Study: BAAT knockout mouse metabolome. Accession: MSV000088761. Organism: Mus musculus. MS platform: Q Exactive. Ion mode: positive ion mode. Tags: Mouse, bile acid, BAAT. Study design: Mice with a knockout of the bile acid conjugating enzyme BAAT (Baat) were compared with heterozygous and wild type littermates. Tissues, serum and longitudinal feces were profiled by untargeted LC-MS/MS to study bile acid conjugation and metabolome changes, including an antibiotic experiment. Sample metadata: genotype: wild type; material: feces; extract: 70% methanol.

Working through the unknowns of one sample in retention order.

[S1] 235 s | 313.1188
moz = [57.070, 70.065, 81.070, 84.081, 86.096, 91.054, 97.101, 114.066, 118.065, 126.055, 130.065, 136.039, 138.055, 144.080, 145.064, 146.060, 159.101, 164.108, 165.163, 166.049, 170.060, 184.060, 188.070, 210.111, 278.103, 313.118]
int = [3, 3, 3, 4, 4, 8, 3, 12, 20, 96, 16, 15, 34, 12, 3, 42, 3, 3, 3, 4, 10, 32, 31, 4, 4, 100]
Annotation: [M+H]+ of C17H16N2O4; best candidate, uncertain: Calipyridone C, Cc1cc(O)cc(=O)n1C(Cc1c[nH]c2ccccc12)C(=O)O. Confidence 0.53.
Peak assignments: m/z 313.118 precursor; m/z 188.070 C11H10NO2+ (C6H7NO2 lost); m/z 184.060 C8H10NO4+ (C9H7N lost); m/z 170.060 C11H8NO+ (C6H9NO3 lost); m/z 146.060 C9H8NO+ (C8H9NO3 lost); m/z 144.080 C10H10N+ (C7H7NO4 lost); m/z 138.055 C7H8NO2+ (C10H9NO2 lost); m/z 136.039 C7H6NO2+ (C10H11NO2 lost); m/z 130.065 C9H8N+ (C8H9NO4 lost); m/z 126.055 C6H8NO2+ (C11H9NO2 lost); m/z 118.065 C8H8N+ (C9H9NO4 lost); m/z 91.054 C7H7+; m/z 84.081 C5H10N+
Candidates for C17H16N2O4 [M+H]+, with the chance of each: Calipyridone C, Cc1cc(O)cc(=O)n1C(Cc1c[nH]c2ccccc12)C(=O)O: 0.53; none of these: 0.47

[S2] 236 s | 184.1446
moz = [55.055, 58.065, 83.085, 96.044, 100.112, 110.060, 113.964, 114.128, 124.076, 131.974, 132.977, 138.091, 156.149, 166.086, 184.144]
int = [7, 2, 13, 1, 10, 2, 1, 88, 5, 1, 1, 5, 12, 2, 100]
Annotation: Ion C9H18N3O+, likely [M+H]+ of C9H17N3O; structure open. Class: Carboxylic acids and derivatives. Confidence 0.89.
Peak assignments: m/z 184.144 precursor; m/z 156.149 C8H18N3+ (CO lost); m/z 138.091 C8H12NO+ (CH6N2 lost); m/z 124.076 C7H10NO+ (C2H8N2 lost); m/z 114.128 C7H16N+ (C2H2N2O lost); m/z 100.112 C6H14N+ (C3H4N2O lost); m/z 83.085 C6H11+ (C3H7N3O lost); m/z 55.055 C4H7+ (C5H11N3O lost)
Candidates for C9H17N3O [M+H]+, with the chance of each: CCCCCC1C(=O)N=C(N)N1C (in silico): 0.16; none of these: 0.84

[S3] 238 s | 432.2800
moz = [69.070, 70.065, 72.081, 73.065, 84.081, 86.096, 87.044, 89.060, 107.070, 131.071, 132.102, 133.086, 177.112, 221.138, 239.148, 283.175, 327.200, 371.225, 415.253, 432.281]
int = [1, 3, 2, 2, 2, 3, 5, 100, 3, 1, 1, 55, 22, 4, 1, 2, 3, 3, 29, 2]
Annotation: Likely Nonaethylene glycol, OCCOCCOCCOCCOCCOCCOCCOCCOCCO (C18H38O10, [M+NH4]+). Class: Organooxygen compounds. Confidence 0.88.
Peak assignments: m/z 432.281 precursor; m/z 415.253 C18H39O10+ (NH3 lost); m/z 177.112 C8H17O4+; m/z 133.086 C6H13O3+; m/z 89.060 C4H9O2+; m/z 87.044 C4H7O2+
Candidates for C18H38O10 [M+NH4]+, with the chance of each: Nonaethylene glycol, OCCOCCOCCOCCOCCOCCOCCOCCOCCO: 0.88; none of these: 0.12

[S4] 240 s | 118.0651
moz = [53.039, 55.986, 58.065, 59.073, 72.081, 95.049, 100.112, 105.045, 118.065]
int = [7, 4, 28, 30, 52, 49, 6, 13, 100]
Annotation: The ion is C8H8N+.

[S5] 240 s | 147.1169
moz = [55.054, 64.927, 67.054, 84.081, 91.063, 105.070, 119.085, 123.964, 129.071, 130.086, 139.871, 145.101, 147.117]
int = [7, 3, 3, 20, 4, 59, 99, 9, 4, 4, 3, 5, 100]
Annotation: Mass differences fit C2H4 to 119.085, C3H6 to 105.070. Fragments with one fitting formula: 119.085 C9H11+, 105.070 C8H9+, 55.054 C4H7+. No formula scored well. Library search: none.

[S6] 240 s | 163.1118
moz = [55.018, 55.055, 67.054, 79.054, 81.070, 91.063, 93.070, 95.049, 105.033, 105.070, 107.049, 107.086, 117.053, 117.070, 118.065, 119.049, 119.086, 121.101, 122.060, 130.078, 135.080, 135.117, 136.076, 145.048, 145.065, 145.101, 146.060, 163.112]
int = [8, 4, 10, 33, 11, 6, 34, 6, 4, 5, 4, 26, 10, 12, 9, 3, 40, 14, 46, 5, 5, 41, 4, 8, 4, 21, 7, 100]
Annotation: The ion is C11H15O+. Confidence 1.00.
Peak assignments: m/z 163.112 precursor; m/z 145.101 C11H13+ (H2O lost); m/z 135.117 C10H15+ (CO lost); m/z 135.080 C9H11O+ (C2H4 lost); m/z 130.078 C10H10+•; m/z 121.101 C9H13+ (C2H2O lost); m/z 119.086 C9H11+ (C2H4O lost); m/z 119.049 C8H7O+ (C3H8 lost); m/z 117.070 C9H9+ (C2H6O lost); m/z 107.086 C8H11+ (C3H4O lost); m/z 107.049 C7H7O+ (C4H8 lost); m/z 105.070 C8H9+ (C3H6O lost); m/z 105.033 C7H5O+ (C4H10 lost); m/z 95.049 C6H7O+ (C5H8 lost); m/z 93.070 C7H9+ (C4H6O lost); m/z 81.070 C6H9+ (C5H6O lost); m/z 79.054 C6H7+ (C5H8O lost); m/z 67.054 C5H7+ (C6H8O lost); m/z 55.055 C4H7+ (C7H8O lost); m/z 55.018 C3H3O+ (C8H12 lost)

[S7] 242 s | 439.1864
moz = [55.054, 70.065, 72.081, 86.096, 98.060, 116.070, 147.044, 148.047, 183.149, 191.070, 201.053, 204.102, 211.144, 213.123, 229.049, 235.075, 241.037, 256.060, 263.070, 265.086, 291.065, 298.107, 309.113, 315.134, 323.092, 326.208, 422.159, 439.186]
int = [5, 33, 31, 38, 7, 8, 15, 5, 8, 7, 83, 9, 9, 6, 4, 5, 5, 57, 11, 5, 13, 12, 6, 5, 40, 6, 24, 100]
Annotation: Ion C24H27N2O6+, likely [M+H]+ of C24H26N2O6; structure open. Confidence 0.82.
Peak assignments: m/z 439.186 precursor; m/z 422.159 C24H24NO6+ (NH3 lost); m/z 323.092 C19H15O5+ (C5H12N2O lost); m/z 315.134 C17H19N2O4+ (C7H8O2 lost); m/z 298.107 C17H16NO4+ (C7H11NO2 lost); m/z 291.065 C18H11O4+ (C6H16N2O2 lost); m/z 265.086 C17H13O3+ (C7H14N2O3 lost); m/z 263.070 C17H11O3+ (C7H16N2O3 lost); m/z 256.060 C14H10NO4+ (C10H17NO2 lost); m/z 235.075 C16H11O2+; m/z 229.049 C13H9O4+; m/z 213.123 C10H17N2O3+; m/z 211.144 C11H19N2O2+; m/z 204.102 C12H14NO2+; m/z 201.053 C12H9O3+; m/z 191.070 C11H11O3+; m/z 183.149 C10H19N2O+; m/z 147.044 C9H7O2+; m/z 116.070 C5H10NO2+; m/z 98.060 C5H8NO+; m/z 86.096 C5H12N+; m/z 72.081 C4H10N+; m/z 70.065 C4H8N+; m/z 55.054 C4H7+

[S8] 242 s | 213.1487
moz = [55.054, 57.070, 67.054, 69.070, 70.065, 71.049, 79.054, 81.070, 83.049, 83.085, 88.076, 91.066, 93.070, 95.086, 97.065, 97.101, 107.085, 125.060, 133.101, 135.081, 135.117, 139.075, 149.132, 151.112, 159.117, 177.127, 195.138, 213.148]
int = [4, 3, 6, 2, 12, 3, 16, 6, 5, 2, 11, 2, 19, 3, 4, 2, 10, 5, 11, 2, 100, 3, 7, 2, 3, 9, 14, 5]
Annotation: Mass differences fit H2O to 195.138. Fragments with one fitting formula: 149.132 C11H17+, 135.117 C10H15+, 107.085 C8H11+, 93.070 C7H9+, 81.070 C6H9+, 79.054 C6H7+, 67.054 C5H7+. No formula scored well. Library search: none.

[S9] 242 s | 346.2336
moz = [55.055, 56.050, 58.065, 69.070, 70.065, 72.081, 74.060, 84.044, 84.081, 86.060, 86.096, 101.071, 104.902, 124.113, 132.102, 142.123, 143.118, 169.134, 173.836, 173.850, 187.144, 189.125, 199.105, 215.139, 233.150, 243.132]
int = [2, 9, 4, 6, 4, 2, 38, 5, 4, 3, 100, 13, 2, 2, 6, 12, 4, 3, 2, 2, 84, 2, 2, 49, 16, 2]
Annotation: [M+H]+ of C16H31N3O5; a weak lead is Thr-Leu-Ile, CCC(C)C(NC(=O)C(CC(C)C)NC(=O)C(N)C(C)O)C(=O)O or something close to it. Class: Polypeptides. Confidence 0.52.
Peak assignments: m/z 233.150 C10H21N2O4+ (C6H11NO lost); m/z 215.139 C10H19N2O3+ (C6H13NO2 lost); m/z 187.144 C9H19N2O2+ (C7H13NO3 lost); m/z 143.118 C7H15N2O+; m/z 142.123 C8H16NO+; m/z 132.102 C6H14NO2+; m/z 101.071 C4H9N2O+; m/z 86.096 C5H12N+; m/z 84.044 C4H6NO+; m/z 74.060 C3H8NO+; m/z 69.070 C5H9+; m/z 56.050 C3H6N+
Candidates for C16H31N3O5 [M+H]+, with the chance of each: Thr-Ile-Ile, CCC(C)C(NC(=O)C(NC(=O)C(N)C(C)O)C(C)CC)C(=O)O: 0.13; Thr-Ile-Leu, CCC(C)C(NC(=O)C(N)C(C)O)C(=O)NC(CC(C)C)C(=O)O: 0.07; Thr-Leu-Ile, CCC(C)C(NC(=O)C(CC(C)C)NC(=O)C(N)C(C)O)C(=O)O: 0.05; none of these: 0.75

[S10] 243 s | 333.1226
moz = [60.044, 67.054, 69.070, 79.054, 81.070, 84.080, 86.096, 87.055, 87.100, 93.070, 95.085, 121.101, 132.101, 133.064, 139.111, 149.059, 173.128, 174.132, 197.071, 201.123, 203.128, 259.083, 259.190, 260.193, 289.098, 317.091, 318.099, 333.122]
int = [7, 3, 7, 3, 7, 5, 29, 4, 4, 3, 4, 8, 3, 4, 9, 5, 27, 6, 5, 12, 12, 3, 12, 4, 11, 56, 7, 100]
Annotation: Fragments with one fitting formula: 173.128 C8H17N2O2+, 139.111 C9H15O+, 121.101 C9H13+, 95.085 C7H11+, 93.070 C7H9+, 87.055 C3H7N2O+, 86.096 C5H12N+, 84.080 C5H10N+, 81.070 C6H9+, 69.070 C5H9+, 67.054 C5H7+, 60.044 C2H6NO+. Tentative formulas, best first: C12H21N4O5S+, score 0.20; C20H17N2O3+, score 0.11. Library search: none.

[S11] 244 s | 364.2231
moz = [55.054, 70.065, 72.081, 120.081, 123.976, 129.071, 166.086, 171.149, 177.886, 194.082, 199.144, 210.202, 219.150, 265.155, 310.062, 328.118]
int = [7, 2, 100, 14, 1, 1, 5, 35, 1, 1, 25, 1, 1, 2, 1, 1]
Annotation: [M+H]+ of C19H29N3O4; probably Val-Val-Phe, CC(C)C(N)C(=O)NC(C(=O)NC(Cc1ccccc1)C(=O)O)C(C)C or a near isomer. Class: Polypeptides. Confidence 0.76.
Peak assignments: m/z 199.144 C10H19N2O2+ (C9H11NO2 lost); m/z 171.149 C9H19N2O+ (C10H11NO3 lost); m/z 166.086 C9H12NO2+ (C10H18N2O2 lost); m/z 120.081 C8H10N+; m/z 72.081 C4H10N+; m/z 55.054 C4H7+
Candidates for C19H29N3O4 [M+H]+, with the chance of each: Val-Val-Phe, CC(C)C(N)C(=O)NC(C(=O)NC(Cc1ccccc1)C(=O)O)C(C)C: 0.76; none of these: 0.24

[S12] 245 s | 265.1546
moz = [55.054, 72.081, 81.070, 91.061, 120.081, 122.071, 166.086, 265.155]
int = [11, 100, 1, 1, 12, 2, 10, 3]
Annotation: [M+H]+ of C14H20N2O3; probably Valylphenylalanine, CC(C)C(N)C(=O)NC(Cc1ccccc1)C(=O)O or a near isomer. Class: Carboxylic acids and derivatives. Confidence 0.77.
Peak assignments: m/z 265.155 precursor; m/z 166.086 C9H12NO2+ (C5H9NO lost); m/z 120.081 C8H10N+ (C6H11NO3 lost); m/z 72.081 C4H10N+ (C10H11NO3 lost); m/z 55.054 C4H7+
Candidates for C14H20N2O3 [M+H]+, with the chance of each: Valylphenylalanine, CC(C)C(N)C(=O)NC(Cc1ccccc1)C(=O)O: 0.77; none of these: 0.23

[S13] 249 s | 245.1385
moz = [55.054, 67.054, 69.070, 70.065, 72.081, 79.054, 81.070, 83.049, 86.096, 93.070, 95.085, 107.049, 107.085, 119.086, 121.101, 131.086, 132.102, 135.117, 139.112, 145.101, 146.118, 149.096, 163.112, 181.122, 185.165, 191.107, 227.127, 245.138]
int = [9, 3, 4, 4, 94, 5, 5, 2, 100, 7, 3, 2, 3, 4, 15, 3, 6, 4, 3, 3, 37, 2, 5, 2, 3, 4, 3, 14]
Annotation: Fragments with one fitting formula: 121.101 C9H13+, 93.070 C7H9+, 86.096 C5H12N+, 79.054 C6H7+, 72.081 C4H10N+, 55.054 C4H7+. No formula scored well. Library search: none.

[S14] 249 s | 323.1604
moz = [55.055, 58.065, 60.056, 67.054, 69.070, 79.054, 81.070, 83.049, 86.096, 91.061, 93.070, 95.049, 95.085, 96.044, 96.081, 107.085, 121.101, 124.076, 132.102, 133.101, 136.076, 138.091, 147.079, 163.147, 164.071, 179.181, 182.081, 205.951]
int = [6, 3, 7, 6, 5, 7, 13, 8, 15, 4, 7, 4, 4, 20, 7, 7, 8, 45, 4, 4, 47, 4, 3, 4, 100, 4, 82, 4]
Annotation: Ion formula probably C16H23N2O5+. This spectrum alone may not be enough to confirm it. Confidence 0.54.
Peak assignments: m/z 182.081 C9H12NO3+ (C7H11NO2 lost); m/z 164.071 C9H10NO2+ (C7H13NO3 lost); m/z 163.147 C12H19+ (C4H4N2O5 lost); m/z 138.091 C8H12NO+ (C8H11NO4 lost); m/z 136.076 C8H10NO+ (C8H13NO4 lost); m/z 124.076 C7H10NO+ (C9H13NO4 lost); m/z 121.101 C9H13+; m/z 107.085 C8H11+; m/z 96.081 C6H10N+; m/z 96.044 C5H6NO+; m/z 93.070 C7H9+; m/z 86.096 C5H12N+; m/z 83.049 C5H7O+; m/z 81.070 C6H9+; m/z 79.054 C6H7+; m/z 69.070 C5H9+; m/z 67.054 C5H7+; m/z 55.055 C4H7+

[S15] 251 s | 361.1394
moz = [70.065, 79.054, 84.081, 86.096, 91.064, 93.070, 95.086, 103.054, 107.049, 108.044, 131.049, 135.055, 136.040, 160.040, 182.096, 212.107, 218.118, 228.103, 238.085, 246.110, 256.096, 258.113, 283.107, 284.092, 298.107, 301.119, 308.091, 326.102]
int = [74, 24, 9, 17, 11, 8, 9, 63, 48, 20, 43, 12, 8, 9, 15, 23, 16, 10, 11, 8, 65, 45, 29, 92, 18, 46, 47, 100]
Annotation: Ion C18H21N2O6+, likely [M+H]+ of C18H20N2O6; structure open. A better scan would help confirm this. Confidence 0.70.
Peak assignments: m/z 326.102 C18H16NO5+ (H2O + NH3 lost); m/z 308.091 C18H14NO4+ (2 H2O + NH3 lost); m/z 301.119 C16H17N2O4+ (C2H4O2 lost); m/z 298.107 C17H16NO4+ (CH5NO2 lost); m/z 284.092 C16H14NO4+ (C2H7NO2 lost); m/z 283.107 C16H15N2O3+ (C2H6O3 lost); m/z 258.113 C15H16NO3+ (C3H5NO3 lost); m/z 256.096 C15H14NO3+ (C3H7NO3 lost); m/z 238.085 C15H12NO2+ (C3H9NO4 lost); m/z 218.118 C13H16NO2+ (C5H5NO4 lost); m/z 212.107 C14H14NO+ (C4H7NO5 lost); m/z 182.096 C13H12N+ (C5H9NO6 lost); m/z 160.040 C9H6NO2+; m/z 136.040 C7H6NO2+; m/z 135.055 C7H7N2O+; m/z 131.049 C9H7O+; m/z 108.044 C6H6NO+; m/z 107.049 C7H7O+; m/z 103.054 C8H7+; m/z 95.086 C7H11+; m/z 93.070 C7H9+; m/z 86.096 C5H12N+; m/z 84.081 C5H10N+; m/z 79.054 C6H7+; m/z 70.065 C4H8N+

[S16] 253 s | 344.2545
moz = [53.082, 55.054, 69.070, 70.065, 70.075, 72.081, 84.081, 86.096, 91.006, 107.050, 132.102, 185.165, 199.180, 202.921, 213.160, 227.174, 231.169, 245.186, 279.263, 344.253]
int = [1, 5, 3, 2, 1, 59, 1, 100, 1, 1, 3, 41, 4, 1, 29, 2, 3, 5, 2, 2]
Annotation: [M+H]+ of C17H33N3O4; a weak lead is Val-Leu-Ile, CCC(C)C(NC(=O)C(CC(C)C)NC(=O)C(N)C(C)C)C(=O)O or something close to it. Class: Polypeptides. Confidence 0.52.
Peak assignments: m/z 344.253 precursor; m/z 245.186 C12H25N2O3+ (C5H9NO lost); m/z 213.160 C11H21N2O2+ (C6H13NO2 lost); m/z 185.165 C10H21N2O+ (C7H13NO3 lost); m/z 86.096 C5H12N+; m/z 72.081 C4H10N+; m/z 55.054 C4H7+
Candidates for C17H33N3O4 [M+H]+, with the chance of each: Val-Ile-Ile, CCC(C)C(NC(=O)C(NC(=O)C(N)C(C)C)C(C)CC)C(=O)O: 0.06; Val-Ile-Leu, CCC(C)C(NC(=O)C(N)C(C)C)C(=O)NC(CC(C)C)C(=O)O: 0.04; Val-Leu-Ile, CCC(C)C(NC(=O)C(CC(C)C)NC(=O)C(N)C(C)C)C(=O)O: 0.03; none of these: 0.87

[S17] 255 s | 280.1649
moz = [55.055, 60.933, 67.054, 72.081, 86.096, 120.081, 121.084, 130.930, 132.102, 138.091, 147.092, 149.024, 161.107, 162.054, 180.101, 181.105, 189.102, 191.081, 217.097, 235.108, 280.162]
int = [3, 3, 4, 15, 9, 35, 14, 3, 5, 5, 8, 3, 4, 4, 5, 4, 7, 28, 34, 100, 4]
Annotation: Ion formula probably C14H22N3O3+. Confidence 0.86.
Peak assignments: m/z 235.108 C12H15N2O3+ (C2H7N lost); m/z 217.097 C12H13N2O2+ (C2H9NO lost); m/z 191.081 C10H11N2O2+ (C4H11NO lost); m/z 189.102 C11H13N2O+ (C3H9NO2 lost); m/z 180.101 C10H14NO2+ (C4H8N2O lost); m/z 147.092 C9H11N2+ (C5H11NO3 lost); m/z 138.091 C8H12NO+ (C6H10N2O2 lost); m/z 132.102 C6H14NO2+ (C8H8N2O lost); m/z 120.081 C8H10N+ (C6H12N2O3 lost); m/z 86.096 C5H12N+ (C9H10N2O3 lost); m/z 72.081 C4H10N+; m/z 67.054 C5H7+

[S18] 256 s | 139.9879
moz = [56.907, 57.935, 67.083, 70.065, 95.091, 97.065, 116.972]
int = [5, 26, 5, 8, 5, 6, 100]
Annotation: No formula scored well. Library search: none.

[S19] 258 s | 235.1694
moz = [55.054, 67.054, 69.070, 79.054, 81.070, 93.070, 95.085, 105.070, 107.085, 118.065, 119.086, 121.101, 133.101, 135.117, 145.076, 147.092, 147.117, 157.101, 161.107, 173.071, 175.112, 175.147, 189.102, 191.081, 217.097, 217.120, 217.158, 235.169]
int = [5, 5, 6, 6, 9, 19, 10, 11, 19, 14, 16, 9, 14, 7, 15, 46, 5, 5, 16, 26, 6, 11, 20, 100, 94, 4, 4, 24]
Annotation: Ion formula probably C15H23O2+. Much of the strong signal is not assigned to this ion.
